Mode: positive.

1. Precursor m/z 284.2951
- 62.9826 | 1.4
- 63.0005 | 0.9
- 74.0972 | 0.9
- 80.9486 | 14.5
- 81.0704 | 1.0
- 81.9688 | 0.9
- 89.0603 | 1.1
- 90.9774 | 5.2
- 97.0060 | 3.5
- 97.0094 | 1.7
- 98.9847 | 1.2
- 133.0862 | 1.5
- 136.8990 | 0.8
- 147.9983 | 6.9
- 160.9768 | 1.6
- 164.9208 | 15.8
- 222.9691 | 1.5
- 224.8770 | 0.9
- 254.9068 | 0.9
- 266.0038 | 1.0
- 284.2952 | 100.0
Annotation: Fragments with one fitting formula: 81.0704 C6H9+. Retention 5.9 min. CE 27.5.

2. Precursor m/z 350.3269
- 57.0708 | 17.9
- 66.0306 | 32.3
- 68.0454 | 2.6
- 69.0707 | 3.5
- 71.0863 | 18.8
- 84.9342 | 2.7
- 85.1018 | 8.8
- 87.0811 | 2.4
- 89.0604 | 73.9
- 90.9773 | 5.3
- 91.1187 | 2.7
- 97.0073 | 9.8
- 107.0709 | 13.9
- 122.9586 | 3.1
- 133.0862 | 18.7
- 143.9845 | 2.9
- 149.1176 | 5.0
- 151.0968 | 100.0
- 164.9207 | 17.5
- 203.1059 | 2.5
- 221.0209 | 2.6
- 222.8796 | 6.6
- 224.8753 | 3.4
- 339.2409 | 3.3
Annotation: [M+NH4]+ of C19H40O4; a weak lead is 2-[2-(2-tridecoxyethoxy)ethoxy]ethanol, CCCCCCCCCCCCCOCCOCCOCCO or something close to it. Likely class: Organooxygen compounds. Retention 3.8 min. CE 27.5.
Peak formulas, by exact mass: 57.0708 C4H9+; 71.0863 C5H11+; 85.1018 C6H13+; 107.0709 C4H11O3+; 149.1176 C7H17O3+; 151.0968 C6H15O4+
Structure candidates for C19H40O4 [M+NH4]+, most likely first: 0.55 2-[2-(2-tridecoxyethoxy)ethoxy]ethanol, CCCCCCCCCCCCCOCCOCCOCCO; 0.07 2-[2-[2-(11-methyldodecoxy)ethoxy]ethoxy]ethanol, CC(C)CCCCCCCCCCOCCOCCOCCO; 0.38 something else

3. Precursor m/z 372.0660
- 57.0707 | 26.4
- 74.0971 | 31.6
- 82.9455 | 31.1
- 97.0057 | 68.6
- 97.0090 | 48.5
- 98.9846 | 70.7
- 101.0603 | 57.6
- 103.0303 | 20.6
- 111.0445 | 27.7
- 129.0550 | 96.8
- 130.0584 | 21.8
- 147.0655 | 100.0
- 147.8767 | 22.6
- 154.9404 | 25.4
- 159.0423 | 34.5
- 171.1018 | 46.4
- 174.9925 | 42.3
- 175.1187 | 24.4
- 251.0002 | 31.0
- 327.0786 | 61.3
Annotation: Fragments with one fitting formula: 171.1018 C9H15O3+, 147.0655 C6H11O4+, 129.0550 C6H9O3+, 111.0445 C6H7O2+, 101.0603 C5H9O2+, 74.0971 C4H12N+. The spectrum may be mixed. Retention 10.2 min. CE 27.5.

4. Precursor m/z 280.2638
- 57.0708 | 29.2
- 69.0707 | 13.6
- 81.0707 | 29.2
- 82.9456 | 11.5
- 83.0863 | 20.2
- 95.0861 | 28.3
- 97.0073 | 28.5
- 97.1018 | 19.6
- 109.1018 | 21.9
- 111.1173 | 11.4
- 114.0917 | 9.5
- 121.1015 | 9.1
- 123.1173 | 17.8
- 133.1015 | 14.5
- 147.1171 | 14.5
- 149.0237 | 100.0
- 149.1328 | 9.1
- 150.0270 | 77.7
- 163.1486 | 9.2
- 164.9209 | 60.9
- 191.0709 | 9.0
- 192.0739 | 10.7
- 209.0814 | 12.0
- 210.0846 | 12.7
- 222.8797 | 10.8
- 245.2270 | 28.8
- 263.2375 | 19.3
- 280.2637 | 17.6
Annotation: Tentative composition C18H34NO+. The spectrum may be mixed. Retention 2.5 min. CE 27.5.

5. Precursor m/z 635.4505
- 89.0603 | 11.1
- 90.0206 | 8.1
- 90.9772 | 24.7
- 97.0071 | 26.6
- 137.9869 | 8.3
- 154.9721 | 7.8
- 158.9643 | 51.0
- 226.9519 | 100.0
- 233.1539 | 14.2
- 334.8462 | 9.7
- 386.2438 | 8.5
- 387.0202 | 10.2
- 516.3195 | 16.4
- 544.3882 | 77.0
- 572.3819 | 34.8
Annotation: Mass differences fit C3H9NO2 to 544.3882. Fragments with one fitting formula: 89.0603 C4H9O2+. Retention 5.5 min. CE 27.5.

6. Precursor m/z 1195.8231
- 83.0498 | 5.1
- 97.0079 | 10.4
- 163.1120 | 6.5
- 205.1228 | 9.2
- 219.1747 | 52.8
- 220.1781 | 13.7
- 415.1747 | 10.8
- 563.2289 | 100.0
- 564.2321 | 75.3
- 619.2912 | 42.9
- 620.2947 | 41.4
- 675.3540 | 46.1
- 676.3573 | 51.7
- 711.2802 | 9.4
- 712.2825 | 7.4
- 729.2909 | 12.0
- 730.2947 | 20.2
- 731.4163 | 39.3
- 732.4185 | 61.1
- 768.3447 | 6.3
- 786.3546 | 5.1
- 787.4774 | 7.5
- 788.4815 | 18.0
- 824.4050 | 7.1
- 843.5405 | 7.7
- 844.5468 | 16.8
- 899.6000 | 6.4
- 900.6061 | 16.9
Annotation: Fragments with one fitting formula: 163.1120 C11H15O+, 83.0498 C5H7O+. Retention 8.9 min. CE 27.5.

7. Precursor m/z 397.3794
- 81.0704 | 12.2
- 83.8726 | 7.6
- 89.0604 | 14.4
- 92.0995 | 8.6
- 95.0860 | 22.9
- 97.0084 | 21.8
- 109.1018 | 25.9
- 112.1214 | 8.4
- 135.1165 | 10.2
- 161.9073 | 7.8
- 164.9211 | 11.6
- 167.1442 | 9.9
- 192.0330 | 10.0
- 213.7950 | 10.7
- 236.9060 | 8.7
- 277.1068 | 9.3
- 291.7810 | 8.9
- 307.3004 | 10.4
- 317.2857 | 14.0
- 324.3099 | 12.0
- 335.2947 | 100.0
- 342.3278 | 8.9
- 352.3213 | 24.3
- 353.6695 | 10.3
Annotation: Mass differences fit C2H7N to 352.3213. Fragments with one fitting formula: 109.1018 C8H13+, 95.0860 C7H11+, 89.0604 C4H9O2+, 81.0704 C6H9+. Formula candidates: C24H49N2O2+ 0.25. Retention 3.6 min. CE 27.5.

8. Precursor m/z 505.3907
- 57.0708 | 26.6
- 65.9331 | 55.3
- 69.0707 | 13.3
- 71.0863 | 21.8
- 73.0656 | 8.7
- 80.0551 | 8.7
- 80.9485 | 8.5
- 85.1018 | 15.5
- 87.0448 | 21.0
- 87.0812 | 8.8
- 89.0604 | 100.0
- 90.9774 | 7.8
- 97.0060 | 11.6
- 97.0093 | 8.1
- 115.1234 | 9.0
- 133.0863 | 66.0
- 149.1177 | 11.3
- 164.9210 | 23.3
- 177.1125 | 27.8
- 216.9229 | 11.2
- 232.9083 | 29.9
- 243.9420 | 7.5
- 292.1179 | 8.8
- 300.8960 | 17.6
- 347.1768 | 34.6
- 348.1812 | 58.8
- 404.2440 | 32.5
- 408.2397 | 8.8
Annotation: Likely multiply charged ion. Another ion of the same compound would help confirm this. The spectrum may be mixed. Retention 5.7 min. CE 27.5.

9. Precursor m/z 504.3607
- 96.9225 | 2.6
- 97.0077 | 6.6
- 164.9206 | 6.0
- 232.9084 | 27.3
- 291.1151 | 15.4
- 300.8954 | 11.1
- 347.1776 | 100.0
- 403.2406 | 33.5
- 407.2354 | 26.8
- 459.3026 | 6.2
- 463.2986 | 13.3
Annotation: Formula candidates: C30H51NO3P+ 0.33. Retention 5.9 min. CE 27.5.

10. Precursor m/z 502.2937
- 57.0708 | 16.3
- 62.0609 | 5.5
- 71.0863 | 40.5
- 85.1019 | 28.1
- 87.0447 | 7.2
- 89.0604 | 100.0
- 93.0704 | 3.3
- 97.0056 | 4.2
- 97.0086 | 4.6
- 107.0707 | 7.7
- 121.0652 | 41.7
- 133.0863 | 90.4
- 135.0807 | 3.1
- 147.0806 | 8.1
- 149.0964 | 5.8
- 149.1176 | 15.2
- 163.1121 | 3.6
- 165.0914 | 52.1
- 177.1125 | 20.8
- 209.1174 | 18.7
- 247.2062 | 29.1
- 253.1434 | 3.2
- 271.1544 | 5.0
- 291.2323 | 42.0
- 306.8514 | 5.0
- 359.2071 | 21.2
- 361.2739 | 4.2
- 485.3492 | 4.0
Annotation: Formula candidates: C25H45NO7P+ 0.82. Top candidate: [M+H]+ of C25H44NO7P. Under C25H45NO7P+: peaks explained: 361.2739 C23H37O3+, 291.2323 C19H31O2+, 247.2062 C17H27O+, 209.1174 C12H17O3+, 165.0914 C10H13O2+, 149.1176 C7H17O3+, 149.0964 C10H13O+, 147.0806 C10H11O+, 121.0652 C8H9O+, 107.0707 C4H11O3+, 97.0056 CH6O3P+, 87.0447 C4H7O2+, 85.1019 C6H13+, 71.0863 C5H11+, 62.0609 C2H8NO+, 57.0708 C4H9+. The spectrum may be mixed. Retention 2.5 min. CE 27.5.

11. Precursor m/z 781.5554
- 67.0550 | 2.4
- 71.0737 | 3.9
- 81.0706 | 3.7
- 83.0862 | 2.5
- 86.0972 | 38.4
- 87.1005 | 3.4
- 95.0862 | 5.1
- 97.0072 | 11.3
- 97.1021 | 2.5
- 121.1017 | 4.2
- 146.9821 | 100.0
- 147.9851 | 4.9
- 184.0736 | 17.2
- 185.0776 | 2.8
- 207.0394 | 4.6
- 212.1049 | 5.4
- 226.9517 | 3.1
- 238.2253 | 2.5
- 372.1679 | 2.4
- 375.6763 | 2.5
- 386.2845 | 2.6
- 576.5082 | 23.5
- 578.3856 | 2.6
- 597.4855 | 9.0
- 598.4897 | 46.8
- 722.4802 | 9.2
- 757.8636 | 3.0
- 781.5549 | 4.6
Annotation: [M+Na]+ of PC 34:2, C42H80NO8P. The selected precursor is its M+1 isotope peak. Retention 10.3 min. CE 27.5.

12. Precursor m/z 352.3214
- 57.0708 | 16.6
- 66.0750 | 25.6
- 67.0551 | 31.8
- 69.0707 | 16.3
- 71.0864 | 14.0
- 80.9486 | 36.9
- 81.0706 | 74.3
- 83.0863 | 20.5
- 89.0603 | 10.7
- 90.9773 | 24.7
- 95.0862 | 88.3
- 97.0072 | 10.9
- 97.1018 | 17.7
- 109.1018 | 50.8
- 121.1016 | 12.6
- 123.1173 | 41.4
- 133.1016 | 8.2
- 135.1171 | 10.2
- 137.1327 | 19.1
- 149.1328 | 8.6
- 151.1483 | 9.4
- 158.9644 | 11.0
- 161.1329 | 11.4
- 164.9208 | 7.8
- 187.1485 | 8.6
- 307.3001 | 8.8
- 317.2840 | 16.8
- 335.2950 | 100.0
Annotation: Tentatively the lipid FA 22:3 (C22H38O2, [M+NH4]+). Retention 3.4 min. CE 27.5.
Peak formulas, by exact mass: 57.0708 C4H9+; 67.0551 C5H7+; 69.0707 C5H9+; 71.0864 C5H11+; 81.0706 C6H9+; 83.0863 C6H11+; 95.0862 C7H11+; 97.1018 C7H13+; 109.1018 C8H13+; 121.1016 C9H13+; 123.1173 C9H15+; 133.1016 C10H13+; 135.1171 C10H15+; 137.1327 C10H17+; 149.1328 C11H17+; 151.1483 C11H19+; 161.1329 C12H17+; 187.1485 C14H19+; 307.3001 C21H39O+ (CH3NO lost); 317.2840 C22H37O+ (H2O + NH3 lost); 335.2950 C22H39O2+ (NH3 lost)

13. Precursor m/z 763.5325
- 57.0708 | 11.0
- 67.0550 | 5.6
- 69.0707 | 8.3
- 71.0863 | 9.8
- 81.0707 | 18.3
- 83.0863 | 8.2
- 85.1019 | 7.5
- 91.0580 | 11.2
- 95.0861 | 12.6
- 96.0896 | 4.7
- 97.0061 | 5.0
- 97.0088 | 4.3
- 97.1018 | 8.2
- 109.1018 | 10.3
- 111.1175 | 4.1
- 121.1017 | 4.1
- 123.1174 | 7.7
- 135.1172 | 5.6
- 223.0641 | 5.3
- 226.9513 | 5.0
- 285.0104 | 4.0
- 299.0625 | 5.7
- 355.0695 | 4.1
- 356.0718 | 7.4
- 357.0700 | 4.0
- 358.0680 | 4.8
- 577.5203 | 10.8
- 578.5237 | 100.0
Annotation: Composition C40H77NO10P+; not identified further. The selected precursor is its M+1 isotope peak. Retention 9.4 min. CE 27.5.

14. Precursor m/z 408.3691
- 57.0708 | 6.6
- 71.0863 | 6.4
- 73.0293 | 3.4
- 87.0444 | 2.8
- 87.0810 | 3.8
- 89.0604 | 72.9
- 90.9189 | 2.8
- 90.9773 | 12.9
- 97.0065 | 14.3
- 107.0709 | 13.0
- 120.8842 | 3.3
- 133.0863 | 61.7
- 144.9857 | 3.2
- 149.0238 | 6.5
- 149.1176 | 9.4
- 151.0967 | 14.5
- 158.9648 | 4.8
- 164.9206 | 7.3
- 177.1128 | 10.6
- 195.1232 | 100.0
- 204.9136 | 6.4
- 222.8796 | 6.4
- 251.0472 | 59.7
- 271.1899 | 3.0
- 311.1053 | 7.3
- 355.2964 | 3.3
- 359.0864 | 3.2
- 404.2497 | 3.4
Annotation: Tentative composition C22H50NO5+. The spectrum may be mixed. Retention 4.2 min. CE 27.5.
Peak formulas, by exact mass: 57.0708 C4H9+; 71.0863 C5H11+; 107.0709 C4H11O3+; 149.1176 C7H17O3+; 151.0967 C6H15O4+; 195.1232 C8H19O5+
Structure candidates for C22H46O5 [M+NH4]+, most likely first: 0.39 2-[2-[2-(2-tetradecoxyethoxy)ethoxy]ethoxy]ethanol, CCCCCCCCCCCCCCOCCOCCOCCOCCO; 0.03 CCCCCCCCCCCCC(C)OCCOCCOCCOCCO (in silico); 0.58 something else

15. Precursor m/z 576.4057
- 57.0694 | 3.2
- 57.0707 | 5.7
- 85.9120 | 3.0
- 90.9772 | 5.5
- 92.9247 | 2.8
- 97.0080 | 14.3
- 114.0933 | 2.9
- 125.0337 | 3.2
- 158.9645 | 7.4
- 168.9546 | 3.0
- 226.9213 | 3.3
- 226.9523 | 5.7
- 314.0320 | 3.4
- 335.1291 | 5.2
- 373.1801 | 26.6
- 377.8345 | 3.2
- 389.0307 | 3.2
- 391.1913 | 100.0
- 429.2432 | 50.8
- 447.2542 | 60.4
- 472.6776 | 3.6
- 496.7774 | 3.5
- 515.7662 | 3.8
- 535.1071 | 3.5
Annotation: Formula candidates: C37H54NO4+ 0.32. Retention 7.8 min. CE 27.5.

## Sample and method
Species: Homo sapiens
Instrument: Thermo Q Exactive Orbitrap
Sample metadata: extract: ACN phase; method: ACN phase; reversed phase C18; positive mode; treatment: adipogenic differentiation cocktail; time: day 12; material: Adipocyte spheroids; strain: TERT-hWA
Dataset: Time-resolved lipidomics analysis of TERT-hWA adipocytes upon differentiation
